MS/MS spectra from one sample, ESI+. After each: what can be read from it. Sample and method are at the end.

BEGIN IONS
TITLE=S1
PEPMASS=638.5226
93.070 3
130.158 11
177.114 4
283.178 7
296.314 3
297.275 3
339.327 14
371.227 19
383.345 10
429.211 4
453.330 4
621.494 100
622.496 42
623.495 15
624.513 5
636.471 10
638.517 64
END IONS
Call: Ion C34H72NO9+, likely [M+NH4]+ of C34H68O9; structure open. Confidence 0.82. RT = 33.1 min.
Possible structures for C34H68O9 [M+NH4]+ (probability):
CCCCCCCCC=CCCCCCCCCOCCOCCOCCOCCOCCOCCOCCOCCO: 40%
none of these: 60%
Peak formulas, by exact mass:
638.517 = C34H72NO9+ precursor
621.494 = C34H69O9+ (loss of NH3)
371.227 = C16H35O9+
339.327 = C22H43O2+

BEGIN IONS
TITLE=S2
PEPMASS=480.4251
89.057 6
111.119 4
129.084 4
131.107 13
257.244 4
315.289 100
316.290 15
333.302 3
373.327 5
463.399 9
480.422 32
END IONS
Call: Ion formula probably C26H58NO6+. Some main peaks are unassigned, so the spectrum may be mixed. RT = 33.3 min

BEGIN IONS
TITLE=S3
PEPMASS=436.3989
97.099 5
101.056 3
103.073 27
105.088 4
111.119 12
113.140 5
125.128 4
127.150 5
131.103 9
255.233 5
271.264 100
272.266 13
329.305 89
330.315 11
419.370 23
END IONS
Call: Ion formula probably C24H54NO5+. Some main peaks are unassigned, so the spectrum may be mixed. RT = 33.9 min

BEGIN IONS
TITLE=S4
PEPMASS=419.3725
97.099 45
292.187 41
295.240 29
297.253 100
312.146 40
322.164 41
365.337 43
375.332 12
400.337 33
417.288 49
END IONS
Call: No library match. No confident formula. Precursor loses 3 H2O to 365.337. Small ions: 97.099 C7H13+. RT = 33.9 min

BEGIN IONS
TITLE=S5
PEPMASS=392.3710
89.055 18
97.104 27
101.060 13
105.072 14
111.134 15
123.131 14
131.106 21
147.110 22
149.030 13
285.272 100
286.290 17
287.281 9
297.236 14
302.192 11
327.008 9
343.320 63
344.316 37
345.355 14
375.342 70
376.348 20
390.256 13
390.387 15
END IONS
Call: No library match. No confident formula. Precursor loses NH3 to 375.342. Small ions: 147.110 C6H15N2O2+. RT = 34.0 min

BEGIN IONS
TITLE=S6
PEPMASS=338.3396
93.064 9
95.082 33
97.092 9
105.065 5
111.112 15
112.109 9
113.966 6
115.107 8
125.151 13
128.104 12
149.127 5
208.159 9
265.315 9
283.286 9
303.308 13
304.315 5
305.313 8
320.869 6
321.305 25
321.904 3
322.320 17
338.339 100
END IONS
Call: Ion formula probably C22H44NO+. A better scan would help confirm this. RT = 34.2 min

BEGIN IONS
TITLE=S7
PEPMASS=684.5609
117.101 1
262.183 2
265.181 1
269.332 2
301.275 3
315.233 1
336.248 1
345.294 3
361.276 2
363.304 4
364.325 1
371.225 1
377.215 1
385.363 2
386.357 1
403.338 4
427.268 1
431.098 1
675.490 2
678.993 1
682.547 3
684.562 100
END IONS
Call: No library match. No confident formula. Small ions: 117.101 C5H13N2O+. RT = 34.5 min

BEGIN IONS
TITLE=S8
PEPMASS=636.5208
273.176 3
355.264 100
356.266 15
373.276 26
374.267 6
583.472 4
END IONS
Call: The ion is C38H70NO6+. Some main peaks are unassigned, so the spectrum may be mixed. RT = 34.6 min

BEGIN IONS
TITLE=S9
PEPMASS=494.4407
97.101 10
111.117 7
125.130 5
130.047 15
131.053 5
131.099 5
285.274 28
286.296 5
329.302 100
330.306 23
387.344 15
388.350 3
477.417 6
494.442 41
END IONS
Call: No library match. No confident formula. Small ions: 111.117 C8H15+, 97.101 C7H13+. RT = 34.7 min

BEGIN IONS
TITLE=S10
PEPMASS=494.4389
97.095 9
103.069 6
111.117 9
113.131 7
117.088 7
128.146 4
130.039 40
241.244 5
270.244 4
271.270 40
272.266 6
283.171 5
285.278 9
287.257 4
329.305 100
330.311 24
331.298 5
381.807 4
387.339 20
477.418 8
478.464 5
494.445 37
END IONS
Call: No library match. No confident formula. Small ions: 113.131 C8H17+, 111.117 C8H15+. RT = 34.8 min

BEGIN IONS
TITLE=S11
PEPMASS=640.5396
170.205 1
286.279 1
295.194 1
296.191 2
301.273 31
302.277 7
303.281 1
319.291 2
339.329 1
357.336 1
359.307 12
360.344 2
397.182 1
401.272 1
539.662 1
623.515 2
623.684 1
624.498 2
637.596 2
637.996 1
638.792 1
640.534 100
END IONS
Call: Ion formula probably C34H74NO9+. Confidence 0.66. RT = 35.0 min.
Peak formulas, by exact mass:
640.534 = C34H74NO9+ precursor
624.498 = C33H70NO9+ (loss of CH4)
360.344 = C21H46NO3+
301.273 = C18H37O3+

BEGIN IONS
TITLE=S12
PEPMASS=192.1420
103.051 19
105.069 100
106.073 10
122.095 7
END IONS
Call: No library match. Tentative formulas, best first: C9H22NOS+ (score 0.21, explains 44%). RT = 40.1 min

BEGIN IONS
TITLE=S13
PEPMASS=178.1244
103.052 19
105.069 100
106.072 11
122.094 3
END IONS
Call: Ion formula probably C11H16NO+. Confidence 0.85. RT = 40.1 min.
Peak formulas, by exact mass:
105.069 = C8H9+ (loss of C3H7NO)
103.052 = C8H7+ (loss of C3H9NO)

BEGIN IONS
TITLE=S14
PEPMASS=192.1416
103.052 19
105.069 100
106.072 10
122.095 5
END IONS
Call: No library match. Tentative formulas, best first: C9H22NOS+ (score 0.22, explains 68%). RT = 40.2 min

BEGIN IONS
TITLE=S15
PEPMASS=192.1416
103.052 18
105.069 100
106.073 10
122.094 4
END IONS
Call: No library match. Tentative formulas, best first: C9H22NOS+ (score 0.49, explains 75%). RT = 40.2 min

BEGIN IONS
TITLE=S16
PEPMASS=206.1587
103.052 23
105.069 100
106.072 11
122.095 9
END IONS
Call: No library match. Tentative formulas, best first: C10H24NOS+ (score 0.33, explains 62%). RT = 40.2 min

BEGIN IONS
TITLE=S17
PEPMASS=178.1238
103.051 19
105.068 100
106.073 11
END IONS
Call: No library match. Tentative formulas, best first: C11H16NO+ (score 0.35, explains 49%). RT = 40.2 min

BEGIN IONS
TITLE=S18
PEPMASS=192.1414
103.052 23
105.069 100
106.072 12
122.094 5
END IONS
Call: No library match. Tentative formulas, best first: C9H22NOS+ (score 0.21, explains 67%). RT = 40.3 min

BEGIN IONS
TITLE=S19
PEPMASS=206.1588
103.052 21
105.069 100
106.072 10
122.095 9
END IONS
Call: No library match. Tentative formulas, best first: C10H24NOS+ (score 0.30, explains 65%). RT = 40.3 min

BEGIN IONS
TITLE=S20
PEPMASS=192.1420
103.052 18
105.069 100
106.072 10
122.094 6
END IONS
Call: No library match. Tentative formulas, best first: C9H22NOS+ (score 0.23, explains 47%). RT = 40.3 min

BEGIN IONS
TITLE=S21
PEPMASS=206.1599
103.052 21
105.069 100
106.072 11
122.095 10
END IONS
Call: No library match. Tentative formulas, best first: C10H24NOS+ (score 0.17, explains 61%). RT = 40.4 min

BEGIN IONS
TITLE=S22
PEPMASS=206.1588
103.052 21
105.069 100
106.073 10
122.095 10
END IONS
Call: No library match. Tentative formulas, best first: C10H24NOS+ (score 0.25, explains 59%). RT = 40.4 min

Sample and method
Sample origin: Bacteria (unidentified marine isolate)
Instrument: micrOTOF-Q II
Insecticidal activity class: C
Material: bacterial culture extract
Method: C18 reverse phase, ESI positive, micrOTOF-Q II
Extract: ethyl acetate
Medium: A1 liquid medium
Dataset: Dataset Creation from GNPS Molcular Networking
